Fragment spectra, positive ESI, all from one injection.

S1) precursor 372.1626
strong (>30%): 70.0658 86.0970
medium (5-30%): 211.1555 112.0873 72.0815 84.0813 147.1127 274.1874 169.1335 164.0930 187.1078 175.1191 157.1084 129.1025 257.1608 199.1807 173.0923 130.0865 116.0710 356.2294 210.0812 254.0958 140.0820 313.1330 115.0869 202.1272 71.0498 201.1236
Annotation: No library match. No formula scored well. Fragments with one fitting formula: 173.0923 C7H13N2O3+, 169.1335 C9H17N2O+, 164.0930 C7H10N5+, 157.1084 C6H13N4O+, 147.1127 C6H15N2O2+, 140.0820 C6H10N3O+, 130.0865 C6H12NO2+, 129.1025 C6H13N2O+, 116.0710 C5H10NO2+, 115.0869 C5H11N2O+, 112.0873 C5H10N3+, 86.0970 C5H12N+, 84.0813 C5H10N+. Often a marker: 86.0970 (leucine or isoleucine immonium), 84.0813 (lysine or pipecolate immonium); isomers are possible. Retention time: 2.3 min.

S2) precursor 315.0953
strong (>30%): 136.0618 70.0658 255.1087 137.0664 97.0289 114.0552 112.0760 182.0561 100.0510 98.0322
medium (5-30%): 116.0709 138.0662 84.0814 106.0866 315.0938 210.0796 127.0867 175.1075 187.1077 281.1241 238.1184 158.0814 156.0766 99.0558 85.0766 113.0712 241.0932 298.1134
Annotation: Best ion formula, uncertain: C11H16N5O4S+. What was isolated is the M+1 isotope of that ion. Estimated probability 0.68. Retention time: 2.2 min.

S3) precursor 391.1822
strong (>30%): 210.0796 [C13H10N2O+•]
medium (5-30%): 72.0815 [C4H10N+] 149.0235 [C8H5O3+] 129.1025 [C6H13N2O+]
weak (<5%): 74.0607 [C3H8NO+] 86.0970 [C5H12N+] 84.0450 217.0821
Annotation: C15H27N4O8+; most likely C15H26N4O8 as [M+H]+. No structure assigned. This scan alone may not settle the call. Estimated probability 0.93. Retention time: 2.3 min.

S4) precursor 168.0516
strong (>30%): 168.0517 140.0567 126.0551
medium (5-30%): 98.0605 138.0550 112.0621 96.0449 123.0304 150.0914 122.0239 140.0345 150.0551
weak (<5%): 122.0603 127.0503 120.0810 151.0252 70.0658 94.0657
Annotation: C5H6N5O2+; most likely C5H5N5O2 as [M+H]+. No structure assigned. Retention time: 2.3 min.

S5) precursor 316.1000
strong (>30%): 147.0765 130.0501 [C5H8NO3+] 72.0815 [C4H10N+] 86.0970 [C5H12N+] 143.1180 129.1025 84.0814 [C5H10N+] 84.0450 [C4H6NO+] 204.0984
medium (5-30%): 170.0448 [C7H8NO4+] 187.0713 70.0659 [C4H8N+] 299.0936 157.1337 101.0715 133.0609 171.1130 228.1341 209.0616 129.0661 75.0560 189.1229 227.0721 144.0657 [C6H10NO3+] 116.0710 [C5H10NO2+] 185.1279 155.0814 186.1242
Annotation: Best ion formula, uncertain: C11H19NNaO8+. Estimated probability 0.78. Retention time: 2.2 min.
Structure candidates for C11H19NO8 [M+Na]+, most likely first: N-Acetylmuramic Acid, CC(=O)NC1C(O)OC(CO)C(O)C1OC(C)C(=O)O: 0.26; CC(=O)N(C(=O)C(C)O)C1C(O)OC(CO)C(O)C1O (in silico): 0.03; other: 0.71

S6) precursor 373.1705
strong (>30%): 70.0658 [C4H8N+] 86.0970 [C5H12N+]
medium (5-30%): 84.0814 [C5H10N+] 72.0814 [C4H10N+] 147.1129 [C6H15N2O2+] 130.0865 [C6H12NO2+] 187.1081 [C8H15N2O3+] 129.1024 [C6H13N2O+] 116.0709 [C5H10NO2+] 173.0921 [C7H13N2O3+] 373.1703 [C15H25N4O7+ (precursor)] 211.1552 [C10H19N4O+] 199.1808 [C11H23N2O+] 112.0873 [C5H10N3+] 185.0921 [C8H13N2O3+] 175.1192 [C6H15N4O2+] 201.1234 [C9H17N2O3+] 274.1865 202.1264 169.1337 [C9H17N2O+] 284.1230 213.0868 [C9H13N2O4+] 210.0791 84.0453 [C4H6NO+] 355.1595 141.1023 [C7H13N2O+] 211.0911 98.0605 [C5H8NO+]
Annotation: Best ion formula, uncertain: C15H25N4O7+. This scan alone may not settle the call. Estimated probability 0.76. Retention time: 2.3 min.
Structure candidates for C15H24N4O7 [M+H]+, most likely first: Glu-Gln-Pro, NC(=O)CCC(NC(=O)C(N)CCC(=O)O)C(=O)N1CCCC1C(=O)O: 0.10; Gln-Glu-Pro, NC(=O)CCC(N)C(=O)NC(CCC(=O)O)C(=O)N1CCCC1C(=O)O: 0.08; other: 0.82

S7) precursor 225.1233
strong (>30%): 209.1285 70.0658 [C4H8N+] 125.0712 [C6H9N2O+] 84.0814 [C5H10N+]
medium (5-30%): 129.1025 [C6H13N2O+ (C5H4O2 lost)] 109.0764 [C6H9N2+] 118.9623 208.0583 100.0762 [C5H10NO+] 120.0116 136.9726 118.0867 [C5H12NO2+] 181.1335 [C10H17N2O+ (CO2 lost)] 208.0952 183.0754 137.0710 [C7H9N2O+ (C4H8O2 lost)] 74.0066 99.0558 [C4H7N2O+] 83.0610 [C4H7N2+] 90.9677 116.0711 [C5H10NO2+] 111.0919 [C6H11N2+] 209.0926 [C10H13N2O3+ (CH4 lost)]
weak (<5%): 102.9852 87.0447 [C4H7O2+] 138.0551 [C7H8NO2+ (C4H9NO lost)] 84.0451 [C4H6NO+] 169.0608 [C7H9N2O3+ (C4H8 lost)]
Annotation: C11H17N2O3+; most likely C11H16N2O3 as [M+H]+. No structure assigned. Estimated probability 0.81. Retention time: 2.2 min.

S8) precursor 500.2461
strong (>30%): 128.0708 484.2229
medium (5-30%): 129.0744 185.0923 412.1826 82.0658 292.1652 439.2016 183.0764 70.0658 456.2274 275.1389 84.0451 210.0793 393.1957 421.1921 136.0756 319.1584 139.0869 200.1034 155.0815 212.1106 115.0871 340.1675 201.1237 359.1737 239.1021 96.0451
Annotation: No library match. No formula scored well. Fragments with one fitting formula: 155.0815 C7H11N2O2+, 139.0869 C7H11N2O+, 136.0756 C8H10NO+, 128.0708 C6H10NO2+, 115.0871 C5H11N2O+. Retention time: 2.3 min.

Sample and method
Organism or sample type: Streptomyces clavuligerus
MS platform: Q Exactive
Sample: genotype: nocE overexpression; extract: methanol
Study: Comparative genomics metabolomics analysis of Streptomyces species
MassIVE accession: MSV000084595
